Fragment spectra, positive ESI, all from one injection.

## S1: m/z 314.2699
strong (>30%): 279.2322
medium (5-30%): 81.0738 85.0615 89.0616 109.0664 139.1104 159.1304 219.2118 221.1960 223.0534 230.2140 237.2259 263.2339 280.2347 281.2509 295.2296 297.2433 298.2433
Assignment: Tentative composition C18H36NO3+. (p = 0.89). Retention 336 s.
Fragment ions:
- 297.2433: C18H33O3+ (NH3 lost)
- 279.2322: C18H31O2+ (H2O + NH3 lost)
- 230.2140: C13H28NO2+ (C5H8O lost)
- 219.2118: C16H27+ (C2H9NO3 lost)
- 139.1104: C9H15O+
- 109.0664: C7H9O+

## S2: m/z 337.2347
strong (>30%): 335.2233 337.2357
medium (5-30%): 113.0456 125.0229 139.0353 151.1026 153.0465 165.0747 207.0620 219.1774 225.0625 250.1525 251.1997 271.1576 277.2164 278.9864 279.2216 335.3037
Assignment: Tentative composition C20H33O4+. This scan alone may not settle the call. Retention 337 s.

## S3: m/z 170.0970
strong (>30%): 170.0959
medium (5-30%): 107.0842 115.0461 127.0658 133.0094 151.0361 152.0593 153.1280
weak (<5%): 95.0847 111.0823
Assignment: Tentative composition C12H12N+. Retention 338 s.

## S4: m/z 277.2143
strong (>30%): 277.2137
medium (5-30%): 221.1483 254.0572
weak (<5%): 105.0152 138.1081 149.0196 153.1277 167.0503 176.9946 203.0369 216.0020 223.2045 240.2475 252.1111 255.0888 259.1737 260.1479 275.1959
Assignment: Tentative composition C16H30NaO2+. Another ion of the same compound would help confirm this. Retention 338 s.

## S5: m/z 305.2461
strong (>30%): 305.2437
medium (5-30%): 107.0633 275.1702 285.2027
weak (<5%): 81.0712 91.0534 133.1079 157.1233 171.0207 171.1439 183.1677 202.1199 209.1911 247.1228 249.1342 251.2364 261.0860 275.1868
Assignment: Tentative composition C18H34NaO2+. Another ion of the same compound would help confirm this. Retention 339 s.

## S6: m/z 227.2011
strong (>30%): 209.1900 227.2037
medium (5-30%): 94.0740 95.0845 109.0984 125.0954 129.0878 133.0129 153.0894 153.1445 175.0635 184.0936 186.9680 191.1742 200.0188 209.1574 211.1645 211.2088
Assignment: Tentative composition C14H27O2+. Retention 339 s.

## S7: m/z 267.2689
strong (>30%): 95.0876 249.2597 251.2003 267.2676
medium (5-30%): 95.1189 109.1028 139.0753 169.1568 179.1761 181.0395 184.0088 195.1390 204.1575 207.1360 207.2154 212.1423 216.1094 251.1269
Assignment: Tentative composition C18H35O+. Much of the strong signal is not assigned to this ion. Retention 339 s.

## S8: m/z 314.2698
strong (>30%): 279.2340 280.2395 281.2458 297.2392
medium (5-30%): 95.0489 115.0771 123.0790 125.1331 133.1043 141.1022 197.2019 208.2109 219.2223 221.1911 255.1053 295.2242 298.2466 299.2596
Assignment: Tentative composition C18H36NO3+. Retention 339 s.

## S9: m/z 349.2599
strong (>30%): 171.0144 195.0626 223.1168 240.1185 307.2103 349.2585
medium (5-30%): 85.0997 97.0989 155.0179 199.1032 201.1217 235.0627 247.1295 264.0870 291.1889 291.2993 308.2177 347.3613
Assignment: Neutral losses: C3H6 to 307.2103. Low-mass fragments fit 85.0997 C6H13+. Formula: undetermined. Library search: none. Retention 339 s.

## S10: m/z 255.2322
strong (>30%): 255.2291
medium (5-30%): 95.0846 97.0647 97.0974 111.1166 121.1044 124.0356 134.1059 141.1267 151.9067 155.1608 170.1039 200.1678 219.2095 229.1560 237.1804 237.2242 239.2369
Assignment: Composition C16H31O2+; not identified further. Retention 340 s.

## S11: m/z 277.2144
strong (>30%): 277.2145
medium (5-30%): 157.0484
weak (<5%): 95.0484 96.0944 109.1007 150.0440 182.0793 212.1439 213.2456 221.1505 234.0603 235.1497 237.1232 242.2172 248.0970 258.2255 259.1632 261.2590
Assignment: Tentative composition C16H30NaO2+. Another ion of the same compound would help confirm this. Retention 340 s.

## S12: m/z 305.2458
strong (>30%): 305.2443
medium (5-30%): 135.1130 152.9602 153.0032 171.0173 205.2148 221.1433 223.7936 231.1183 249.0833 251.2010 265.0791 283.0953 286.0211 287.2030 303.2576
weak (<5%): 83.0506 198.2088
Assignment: Tentative composition C18H34NaO2+. Another ion of the same compound would help confirm this. Retention 340 s.

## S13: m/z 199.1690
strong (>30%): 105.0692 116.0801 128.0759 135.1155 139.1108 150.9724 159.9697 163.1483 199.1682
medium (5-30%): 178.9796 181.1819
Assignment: Tentative composition C12H23O2+. Retention 342 s.

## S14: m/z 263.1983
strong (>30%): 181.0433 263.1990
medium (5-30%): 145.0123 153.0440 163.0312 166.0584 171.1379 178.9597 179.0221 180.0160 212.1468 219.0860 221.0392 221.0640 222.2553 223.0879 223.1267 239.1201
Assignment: Tentative composition C15H28NaO2+. Another ion of the same compound would help confirm this. Much of the strong signal is not assigned to this ion. Retention 342 s.

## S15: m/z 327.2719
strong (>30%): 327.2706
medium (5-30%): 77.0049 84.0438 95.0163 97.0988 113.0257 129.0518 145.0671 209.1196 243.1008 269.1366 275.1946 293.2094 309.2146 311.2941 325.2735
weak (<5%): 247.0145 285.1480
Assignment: Formula: undetermined. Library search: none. Retention 343 s.

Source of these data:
MS platform: maXis
This injection: method: C18 reverse phase, ESI positive, maXis; run type: blank
Title: Shiseido skin samples
Accession: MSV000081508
